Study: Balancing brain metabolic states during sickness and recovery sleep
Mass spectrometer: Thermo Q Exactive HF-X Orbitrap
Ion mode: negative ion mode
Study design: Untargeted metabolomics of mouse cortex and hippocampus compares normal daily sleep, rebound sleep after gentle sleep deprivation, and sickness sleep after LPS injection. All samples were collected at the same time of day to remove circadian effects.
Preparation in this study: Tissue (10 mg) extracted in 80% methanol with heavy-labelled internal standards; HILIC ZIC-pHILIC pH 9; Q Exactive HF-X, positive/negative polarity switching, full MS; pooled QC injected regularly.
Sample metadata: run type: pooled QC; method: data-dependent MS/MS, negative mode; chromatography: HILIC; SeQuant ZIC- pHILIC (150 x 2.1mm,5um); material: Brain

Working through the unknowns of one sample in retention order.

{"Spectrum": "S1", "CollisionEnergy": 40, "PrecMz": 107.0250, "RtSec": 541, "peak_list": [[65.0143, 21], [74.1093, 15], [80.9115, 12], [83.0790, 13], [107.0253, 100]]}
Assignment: Likely formula C5H4N2O ([M-H]-, ion C5H3N2O-).

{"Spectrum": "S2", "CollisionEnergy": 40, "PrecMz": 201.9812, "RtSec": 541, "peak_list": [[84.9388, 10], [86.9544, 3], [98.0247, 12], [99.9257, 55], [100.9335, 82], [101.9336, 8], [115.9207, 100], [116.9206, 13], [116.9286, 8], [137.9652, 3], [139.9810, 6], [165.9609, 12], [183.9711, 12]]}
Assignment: Reads as inorganic or metal-containing ion. Confidence 0.80.

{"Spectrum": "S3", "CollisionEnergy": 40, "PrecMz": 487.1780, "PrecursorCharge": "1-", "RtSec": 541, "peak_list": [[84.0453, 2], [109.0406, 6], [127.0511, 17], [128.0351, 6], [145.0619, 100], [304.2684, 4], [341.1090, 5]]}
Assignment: Formula candidates: C17H31N2O14- (score 0.87, explains 84%). If C17H31N2O14-: assigned ions: 341.1090 C12H21O11-, 145.0619 C5H9N2O3-, 128.0351 C5H6NO3-, 127.0511 C5H7N2O2-, 109.0406 C5H5N2O-.

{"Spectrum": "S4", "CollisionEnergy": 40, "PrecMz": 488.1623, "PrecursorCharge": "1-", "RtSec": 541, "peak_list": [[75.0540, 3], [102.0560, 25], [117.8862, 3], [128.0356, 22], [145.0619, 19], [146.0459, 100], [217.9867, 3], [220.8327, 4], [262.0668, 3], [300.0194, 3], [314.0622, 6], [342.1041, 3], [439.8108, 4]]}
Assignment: Formula candidates: C27H23FN3O5- (score 0.31, explains 78%).

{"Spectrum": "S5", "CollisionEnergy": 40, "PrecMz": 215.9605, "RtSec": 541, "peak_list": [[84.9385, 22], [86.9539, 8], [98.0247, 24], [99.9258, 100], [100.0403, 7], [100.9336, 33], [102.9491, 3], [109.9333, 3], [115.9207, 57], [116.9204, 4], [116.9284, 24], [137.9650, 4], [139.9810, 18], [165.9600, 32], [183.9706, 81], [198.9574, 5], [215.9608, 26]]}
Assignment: Reads as inorganic or metal-containing ion. Confidence 0.80.

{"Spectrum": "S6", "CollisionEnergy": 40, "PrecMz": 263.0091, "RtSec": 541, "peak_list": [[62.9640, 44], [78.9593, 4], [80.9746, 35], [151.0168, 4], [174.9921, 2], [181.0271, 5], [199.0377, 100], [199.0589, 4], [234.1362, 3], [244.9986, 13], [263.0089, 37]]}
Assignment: Tentative composition C5H13O8P2-.

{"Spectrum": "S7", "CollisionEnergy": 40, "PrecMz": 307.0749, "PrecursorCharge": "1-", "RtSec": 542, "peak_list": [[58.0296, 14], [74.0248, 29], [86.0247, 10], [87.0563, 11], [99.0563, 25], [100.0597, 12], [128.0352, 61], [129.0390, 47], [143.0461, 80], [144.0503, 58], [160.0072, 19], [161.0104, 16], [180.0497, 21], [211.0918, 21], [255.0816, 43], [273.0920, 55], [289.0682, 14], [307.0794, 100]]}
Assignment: Unknown. The spectrum may be mixed.

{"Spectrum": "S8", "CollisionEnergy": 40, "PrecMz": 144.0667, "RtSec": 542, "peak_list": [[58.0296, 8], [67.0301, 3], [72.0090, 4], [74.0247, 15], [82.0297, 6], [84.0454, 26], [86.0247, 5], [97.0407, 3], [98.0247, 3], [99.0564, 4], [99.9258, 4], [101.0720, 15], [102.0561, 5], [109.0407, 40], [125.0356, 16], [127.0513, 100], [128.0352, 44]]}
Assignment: Not annotated. The spectrum may be mixed.

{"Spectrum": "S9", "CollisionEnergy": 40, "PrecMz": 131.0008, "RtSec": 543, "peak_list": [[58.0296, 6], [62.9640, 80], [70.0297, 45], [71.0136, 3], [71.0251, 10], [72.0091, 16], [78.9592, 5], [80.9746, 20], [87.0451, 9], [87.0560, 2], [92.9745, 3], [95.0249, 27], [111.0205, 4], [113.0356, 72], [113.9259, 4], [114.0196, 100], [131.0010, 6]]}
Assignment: Unassigned. The spectrum may be mixed.

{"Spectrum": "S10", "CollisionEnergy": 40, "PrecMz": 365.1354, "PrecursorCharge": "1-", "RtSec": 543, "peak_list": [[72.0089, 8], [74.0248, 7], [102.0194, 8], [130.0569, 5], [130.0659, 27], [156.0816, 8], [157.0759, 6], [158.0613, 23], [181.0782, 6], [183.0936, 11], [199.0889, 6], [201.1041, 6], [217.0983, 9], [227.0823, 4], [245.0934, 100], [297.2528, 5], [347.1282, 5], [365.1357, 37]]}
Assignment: [M-H]- of C17H22N2O7; a weak lead is Tryptophan 2-C-mannoside, NC(Cc1c(C2OC(CO)C(O)C(O)C2O)[nH]c2ccccc12)C(=O)O or something close to it. Confidence 0.65.
Ranked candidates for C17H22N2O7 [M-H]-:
- Tryptophan 2-C-mannoside, NC(Cc1c(C2OC(CO)C(O)C(O)C2O)[nH]c2ccccc12)C(=O)O (0.37)
- O=C(O)C1Cc2c([nH]c3ccccc23)C(C(O)C(O)C(O)C(O)CO)N1 (0.13)
- other (0.50)
Peak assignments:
- 72.0089 C2H2NO2-
- 74.0248 C2H4NO2-
- 102.0194 C3H4NO3-
- 130.0659 C9H8N-
- 156.0816 C11H10N-
- 158.0613 C10H8NO-
- 183.0936 C12H11N2- (C5H10O7 lost)
- 201.1041 C12H13N2O- (C5H8O6 lost)
- 217.0983 C12H13N2O2- (C5H8O5 lost)
- 227.0823 C13H11N2O2- (C4H10O5 lost)
- 245.0934 C13H13N2O3- (C4H8O4 lost)
- 365.1357 C17H21N2O7- (precursor)

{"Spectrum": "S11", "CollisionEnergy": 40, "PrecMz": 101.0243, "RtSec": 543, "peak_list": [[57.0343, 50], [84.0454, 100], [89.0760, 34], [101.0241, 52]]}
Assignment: Composition C4H5O3-; not identified further. The spectrum may be mixed.

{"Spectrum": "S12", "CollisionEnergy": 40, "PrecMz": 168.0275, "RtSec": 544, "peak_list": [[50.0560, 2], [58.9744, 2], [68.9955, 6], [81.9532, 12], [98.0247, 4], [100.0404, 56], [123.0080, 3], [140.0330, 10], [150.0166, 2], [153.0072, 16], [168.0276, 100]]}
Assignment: Probably not a sample metabolite as such: salt cluster ion, C5H7NO4Na-. Confidence 0.97.

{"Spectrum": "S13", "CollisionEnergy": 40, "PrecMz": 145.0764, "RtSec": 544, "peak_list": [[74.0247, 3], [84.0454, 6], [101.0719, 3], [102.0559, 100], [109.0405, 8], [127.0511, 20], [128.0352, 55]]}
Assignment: Not annotated. The spectrum may be mixed.

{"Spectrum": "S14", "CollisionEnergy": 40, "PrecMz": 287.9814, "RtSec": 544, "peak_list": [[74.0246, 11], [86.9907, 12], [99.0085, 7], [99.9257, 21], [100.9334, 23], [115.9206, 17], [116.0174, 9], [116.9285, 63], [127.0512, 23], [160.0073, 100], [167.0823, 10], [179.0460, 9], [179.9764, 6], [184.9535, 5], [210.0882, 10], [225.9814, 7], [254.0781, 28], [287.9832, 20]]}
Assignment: Not annotated.

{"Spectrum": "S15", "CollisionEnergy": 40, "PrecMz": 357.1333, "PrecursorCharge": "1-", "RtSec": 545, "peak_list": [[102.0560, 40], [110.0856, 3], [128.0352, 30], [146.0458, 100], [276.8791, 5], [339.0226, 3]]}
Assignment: Formula candidates: C12H25N2O8S- (score 0.29, explains 79%); C14H22N4O5P- (score 0.12, explains 85%).

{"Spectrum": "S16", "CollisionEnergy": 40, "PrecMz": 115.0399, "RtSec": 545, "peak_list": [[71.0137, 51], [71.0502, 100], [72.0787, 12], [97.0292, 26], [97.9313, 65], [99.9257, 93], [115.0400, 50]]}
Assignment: [M-H]- of C5H8O3; best candidate, uncertain: Levulinic acid, CC(=O)CCC(=O)O. Confidence 0.56. The spectrum may be mixed.
Ranked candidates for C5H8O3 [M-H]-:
- Levulinic acid, CC(=O)CCC(=O)O (0.56)
- 5-oxopentanoate, O=CCCCC(=O)O (0.04)
- other (0.40)
Peak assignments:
- 71.0137 C3H3O2- (C2H4O lost)
- 71.0502 C4H7O- (CO2 lost)
- 97.0292 C5H5O2- (H2O lost)
- 115.0400 C5H7O3- (precursor)

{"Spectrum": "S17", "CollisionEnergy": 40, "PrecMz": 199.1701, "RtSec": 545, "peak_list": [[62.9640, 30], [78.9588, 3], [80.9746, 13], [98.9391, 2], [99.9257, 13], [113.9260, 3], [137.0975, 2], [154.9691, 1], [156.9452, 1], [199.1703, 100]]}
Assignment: Composition C12H23O2-; not identified further.

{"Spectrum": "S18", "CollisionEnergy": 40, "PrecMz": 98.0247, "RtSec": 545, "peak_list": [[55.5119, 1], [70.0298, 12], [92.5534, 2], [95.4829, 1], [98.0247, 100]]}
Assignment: Likely formula C4H5NO2 ([M-H]-, ion C4H4NO2-). A better scan would help confirm this. Confidence 0.88.
Ranked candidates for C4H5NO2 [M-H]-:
- Succinimide, O=C1CCC(=O)N1 (0.30)
- other (0.70)
Peak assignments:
- 70.0298 C3H4NO- (CO lost)
- 98.0247 C4H4NO2- (precursor)

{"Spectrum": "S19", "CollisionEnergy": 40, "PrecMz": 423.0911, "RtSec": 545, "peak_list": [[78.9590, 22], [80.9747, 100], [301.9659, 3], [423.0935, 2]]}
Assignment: Tentative composition C12H24O14P-. A better scan would help confirm this. Confidence 0.85.
Peak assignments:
- 78.9590 O3P-
- 80.9747 H2O3P-
- 423.0935 C12H24O14P- (precursor)

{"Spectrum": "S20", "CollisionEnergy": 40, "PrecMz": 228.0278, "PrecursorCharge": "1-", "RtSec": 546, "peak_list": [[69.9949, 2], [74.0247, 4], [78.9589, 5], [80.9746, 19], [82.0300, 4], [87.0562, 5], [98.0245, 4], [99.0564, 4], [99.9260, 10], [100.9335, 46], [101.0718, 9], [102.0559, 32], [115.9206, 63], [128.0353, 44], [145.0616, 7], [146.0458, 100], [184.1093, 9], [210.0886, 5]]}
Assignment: No confident match or formula.

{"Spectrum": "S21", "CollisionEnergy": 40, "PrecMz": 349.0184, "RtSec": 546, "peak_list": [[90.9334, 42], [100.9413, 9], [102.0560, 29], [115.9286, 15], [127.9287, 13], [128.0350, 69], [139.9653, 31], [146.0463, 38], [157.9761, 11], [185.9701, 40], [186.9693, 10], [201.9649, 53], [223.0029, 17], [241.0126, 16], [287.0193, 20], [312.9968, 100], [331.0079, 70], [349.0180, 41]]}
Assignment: Mass differences fit H2O to 331.0079, 2 H2O to 312.9968.

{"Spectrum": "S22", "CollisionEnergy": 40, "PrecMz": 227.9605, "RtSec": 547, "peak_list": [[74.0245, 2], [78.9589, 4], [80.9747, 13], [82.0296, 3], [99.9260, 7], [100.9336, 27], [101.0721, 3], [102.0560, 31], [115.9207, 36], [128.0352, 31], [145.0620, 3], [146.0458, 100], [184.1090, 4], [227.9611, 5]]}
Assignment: Reads as metal adduct ion. Confidence 0.57. The spectrum may be mixed.

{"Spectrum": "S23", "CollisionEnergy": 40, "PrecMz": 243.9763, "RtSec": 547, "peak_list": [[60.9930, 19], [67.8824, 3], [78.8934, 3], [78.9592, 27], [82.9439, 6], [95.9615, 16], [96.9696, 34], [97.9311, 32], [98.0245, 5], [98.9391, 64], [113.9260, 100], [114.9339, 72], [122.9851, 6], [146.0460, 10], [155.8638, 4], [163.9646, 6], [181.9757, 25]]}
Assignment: Reads as inorganic or metal-containing ion. Confidence 0.80.

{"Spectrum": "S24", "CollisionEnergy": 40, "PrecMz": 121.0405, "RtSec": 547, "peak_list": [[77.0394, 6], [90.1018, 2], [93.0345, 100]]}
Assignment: Likely formula C6H6N2O ([M-H]-, ion C6H5N2O-). The spectrum may be mixed.

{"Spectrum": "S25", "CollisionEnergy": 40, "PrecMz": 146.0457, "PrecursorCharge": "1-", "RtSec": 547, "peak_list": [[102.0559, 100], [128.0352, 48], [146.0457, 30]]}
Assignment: [M-H]- of C5H9NO4; a weak lead is glutamic acid, NC(CCC(=O)O)C(=O)O or something close to it. Confidence 0.53.
Ranked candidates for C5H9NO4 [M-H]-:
- glutamic acid, NC(CCC(=O)O)C(=O)O (0.48)
- threo-beta-Methylaspartic acid, CC(C(=O)O)C(N)C(=O)O (0.10)
- 3-Aminopentanedioic acid, NC(CC(=O)O)CC(=O)O (0.08)
- other (0.34)
Peak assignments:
- 102.0559 C4H8NO2- (CO2 lost)
- 128.0352 C5H6NO3- (H2O lost)
- 146.0457 C5H8NO4- (precursor)
